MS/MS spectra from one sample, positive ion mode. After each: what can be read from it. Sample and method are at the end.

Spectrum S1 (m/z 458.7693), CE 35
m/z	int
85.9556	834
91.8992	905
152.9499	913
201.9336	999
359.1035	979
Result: Reads as inorganic or metal-containing ion. The spectrum may be mixed. Eluted at 8.2 min.

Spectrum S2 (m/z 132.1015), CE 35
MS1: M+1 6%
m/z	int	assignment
86.0960	999	C5H12N+ loss of CH2O2
Result: [M+H]+ of C6H13NO2; a weak lead is Isoleucine, CCC(C)C(N)C(=O)O or something close to it. Eluted at 8.2 min.
Chance of each structure for C6H13NO2 [M+H]+: Isoleucine, CCC(C)C(N)C(=O)O, p=53%; Leucine, CC(C)CC(N)C(=O)O, p=9%; Norleucine, CCCCC(N)C(=O)O, p=3%; not listed, p=35%

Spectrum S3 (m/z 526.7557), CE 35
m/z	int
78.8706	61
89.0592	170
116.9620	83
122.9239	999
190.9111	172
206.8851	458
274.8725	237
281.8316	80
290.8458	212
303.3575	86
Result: Reads as inorganic or metal-containing ion. Eluted at 8.2 min.

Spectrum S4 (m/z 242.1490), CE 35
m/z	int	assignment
68.0491	122	C4H6N+
72.0804	347	C4H10N+
86.0596	684	C4H8NO+
87.0682	86
129.1017	999	C6H13N2O+
143.0809	77	C6H11N2O2+ loss of C5H9NO
242.1486	168	C11H20N3O3+ (precursor)
Result: Likely O=C(NCC(=O)N1CCCC1)C1CC(O)CN1 or a close isomer (C11H19N3O3, [M+H]+). The spectrum may be mixed. Eluted at 8.2 min.
Chance of each structure for C11H19N3O3 [M+H]+: O=C(NCC(=O)N1CCCC1)C1CC(O)CN1, p=77%; not listed, p=23%

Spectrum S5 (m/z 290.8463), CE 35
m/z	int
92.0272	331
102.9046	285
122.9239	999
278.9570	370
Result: Reads as inorganic or metal-containing ion. Eluted at 8.3 min.

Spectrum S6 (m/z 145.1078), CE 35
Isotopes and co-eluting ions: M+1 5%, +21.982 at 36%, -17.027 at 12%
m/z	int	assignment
60.0553	78
62.9287	150
86.0596	999	C4H8NO+ loss of CH5N3
121.9656	111
128.0812	77	C5H10N3O+ loss of NH3
145.1078	50	C5H13N4O+ (precursor)
Result: [M+H]+ of C5H12N4O; best candidate, uncertain: 4-guanidinobutanamide, NC(=O)CCCN=C(N)N. Eluted at 8.1 min.
Chance of each structure for C5H12N4O [M+H]+: 4-guanidinobutanamide, NC(=O)CCCN=C(N)N, p=68%; 4-(hydrazinylmethylideneamino)butanamide, NN=CNCCCC(N)=O, p=6%; 2-(4-nitrosobutyl)guanidine, NC(N)=NCCCCN=O, p=3%; not listed, p=23%

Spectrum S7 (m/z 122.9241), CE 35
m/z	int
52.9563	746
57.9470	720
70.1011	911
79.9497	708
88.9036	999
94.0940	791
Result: Reads as inorganic or metal-containing ion. Eluted at 8.2 min.

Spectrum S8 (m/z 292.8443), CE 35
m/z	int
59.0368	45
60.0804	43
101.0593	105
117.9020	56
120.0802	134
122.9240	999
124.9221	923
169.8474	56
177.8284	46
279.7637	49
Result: Reads as inorganic or metal-containing ion. Eluted at 8.1 min.

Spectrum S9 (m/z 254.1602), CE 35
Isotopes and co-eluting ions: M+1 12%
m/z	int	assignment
70.0648	95	C4H8N+
75.9613	74
91.1020	69
98.0596	190	C5H8NO+
125.0704	128	C6H9N2O+
137.1075	84	C8H13N2+
167.1169	199	C9H15N2O+ loss of C2H5N3O
195.1120	999	C10H15N2O2+ loss of CH5N3
206.7999	75
254.1604	535	C11H20N5O2+ (precursor)
Result: [M+H]+ of C11H19N5O2; a weak lead is Verpacamide A, NC(N)=NCCCC1NC(=O)C2CCCN2C1=O or something close to it. Likely class: Carboxylic acids and derivatives. Eluted at 8.2 min.
Chance of each structure for C11H19N5O2 [M+H]+: Verpacamide A, NC(N)=NCCCC1NC(=O)C2CCCN2C1=O, p=65%; not listed, p=35%

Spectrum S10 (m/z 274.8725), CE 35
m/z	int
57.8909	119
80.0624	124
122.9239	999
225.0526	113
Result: Reads as inorganic or metal-containing ion. Eluted at 8.2 min.

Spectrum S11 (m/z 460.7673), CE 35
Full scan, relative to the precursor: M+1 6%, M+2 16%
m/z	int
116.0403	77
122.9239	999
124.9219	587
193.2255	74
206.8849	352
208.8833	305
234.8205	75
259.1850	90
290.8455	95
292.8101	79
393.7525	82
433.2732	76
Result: Reads as inorganic or metal-containing ion. Eluted at 8.2 min.

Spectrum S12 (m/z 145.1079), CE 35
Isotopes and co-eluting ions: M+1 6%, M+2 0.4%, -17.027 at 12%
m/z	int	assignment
60.0553	82
62.9287	143
86.0596	999	C4H8NO+ (*CCCC(N)=O)
121.9656	107
128.0813	86	C5H10N3O+ loss of NH3
145.1078	63	C5H13N4O+ (precursor)
Result: Likely 4-guanidinobutanamide, NC(=O)CCCN=C(N)N (C5H12N4O, [M+H]+). Eluted at 8.2 min.
Chance of each structure for C5H12N4O [M+H]+: 4-guanidinobutanamide, NC(=O)CCCN=C(N)N, p=80%; not listed, p=20%

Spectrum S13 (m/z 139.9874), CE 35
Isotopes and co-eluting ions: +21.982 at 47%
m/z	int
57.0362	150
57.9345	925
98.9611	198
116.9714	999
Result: Reads as inorganic or metal-containing ion. Eluted at 8.3 min.

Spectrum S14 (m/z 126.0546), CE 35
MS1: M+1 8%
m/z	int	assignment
53.0383	86	C4H5+ loss of C2H3NO2
54.0335	64	C3H4N+ loss of C3H4O2
56.0491	72	C3H6N+ loss of C3H2O2
56.9645	61
57.9869	23
61.0851	20
70.0648	40	C4H8N+ loss of C2O2
71.0123	82	C3H3O2+ loss of C3H5N
80.0490	73	C5H6N+ loss of CH2O2
80.9719	24
81.0331	95	C5H5O+ loss of CH3NO
81.0443	385
84.9592	72
108.0439	113	C6H6NO+ loss of H2O
109.0391	55
126.0544	999	C6H8NO2+ (precursor)
Result: C6H8NO2+; most likely C6H7NO2 as [M+H]+. No structure assigned. Eluted at 8.2 min.
Chance of each structure for C6H7NO2 [M+H]+: 2-methyl-4H-1,4-oxazepin-5-one, CC1=CNC(=O)C=CO1, p=8%; Cc1c[nH]c(=O)cc1O, p=7%; 2H-oxazocin-6-ol, Oc1ccc[nH]occ1, p=4%; 4-hydroxy-2-methyl-3H-pyridin-6-one, CC1=NC(=O)C=C(O)C1, p=4%; not listed, p=77%

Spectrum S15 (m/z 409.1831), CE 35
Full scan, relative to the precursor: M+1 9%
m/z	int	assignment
70.0647	567	C4H8N+
98.0595	999	C5H8NO+
115.0861	818	C5H11N2O+
117.9393	164
126.0544	429	C6H8NO2+
129.1019	151	C6H13N2O+
211.1052	293
239.1015	640	C11H15N2O4+
285.1539	169	C12H21N4O4+
296.1237	466
382.2081	298
392.1916	354
Result: C17H30KN4O5+; most likely C17H30N4O5 as [M+K]+. No structure assigned. Another ion of the same compound would help confirm this. Eluted at 8.3 min.

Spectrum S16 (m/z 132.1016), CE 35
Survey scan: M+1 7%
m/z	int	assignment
86.0960	999	C5H12N+ loss of CH2O2
Result: [M+H]+ of C6H13NO2; a weak lead is Leucine, CC(C)CC(N)C(=O)O or something close to it. Likely class: Carboxylic acids and derivatives. Eluted at 8.3 min.
Chance of each structure for C6H13NO2 [M+H]+: Leucine, CC(C)CC(N)C(=O)O, p=55%; Isoleucine, CCC(C)C(N)C(=O)O, p=9%; not listed, p=36%

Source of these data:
Species: Homo sapiens
MS platform: Obitrap ID-X Tribrid
Sample metadata: time: 2-10 days (fresh, pre-placement); method: HILIC, positive ESI, metabolomics; clinical group: deceased body donor; material: tibial bone; decomposition stage: Fresh
Study: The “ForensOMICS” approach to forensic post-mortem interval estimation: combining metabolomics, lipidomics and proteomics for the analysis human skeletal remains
